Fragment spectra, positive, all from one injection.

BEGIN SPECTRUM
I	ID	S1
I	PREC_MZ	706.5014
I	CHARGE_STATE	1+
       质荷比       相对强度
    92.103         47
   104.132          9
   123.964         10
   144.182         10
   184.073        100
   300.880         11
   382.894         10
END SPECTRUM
Probably PS O-31:1, C37H72NO9P, as [M+H]+. (p = 0.74). RT 133 s. Collision energy 30.
Annotated peaks: 184.073 = C5H15NO4P+

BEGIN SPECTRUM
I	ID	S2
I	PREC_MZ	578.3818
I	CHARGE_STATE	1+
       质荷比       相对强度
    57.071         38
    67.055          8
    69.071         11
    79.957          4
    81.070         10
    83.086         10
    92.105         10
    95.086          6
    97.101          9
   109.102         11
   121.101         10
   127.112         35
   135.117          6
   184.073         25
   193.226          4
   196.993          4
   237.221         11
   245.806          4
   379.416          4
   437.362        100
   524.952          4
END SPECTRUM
The ion is C29H57NO8P+. (p = 1.00). RT 135 s. Collision energy 30.
Annotated peaks: 237.221 = C16H29O+ | 184.073 = C5H15NO4P+ | 135.117 = C10H15+ | 127.112 = C8H15O+ | 121.101 = C9H13+ | 109.102 = C8H13+ | 97.101 = C7H13+ | 95.086 = C7H11+ | 83.086 = C6H11+ | 81.070 = C6H9+ | 69.071 = C5H9+ | 67.055 = C5H7+ | 57.071 = C4H9+

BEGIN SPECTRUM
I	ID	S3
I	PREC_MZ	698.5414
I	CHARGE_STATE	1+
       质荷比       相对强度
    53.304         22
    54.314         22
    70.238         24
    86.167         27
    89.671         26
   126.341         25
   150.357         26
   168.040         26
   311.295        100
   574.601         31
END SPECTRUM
[M+NH4]+ of C36H72O11; a weak lead is CCCCCCCCCCCCCCCCCC(=O)OCCOCCOCCOCCOCCOCCOCCOCCOCCO or something close to it. Some main peaks are unassigned, so the spectrum may be mixed. RT 136 s. Collision energy 30.

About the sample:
Organism or sample type: Homo sapiens
Acquired on: Thermo Q Exactive Orbitrap
Extract: MeOH:MeCN:H2O (5:3:2)
Method: lipidomics, positive mode
Material: cultured CD34+-derived reticulocytes
Study: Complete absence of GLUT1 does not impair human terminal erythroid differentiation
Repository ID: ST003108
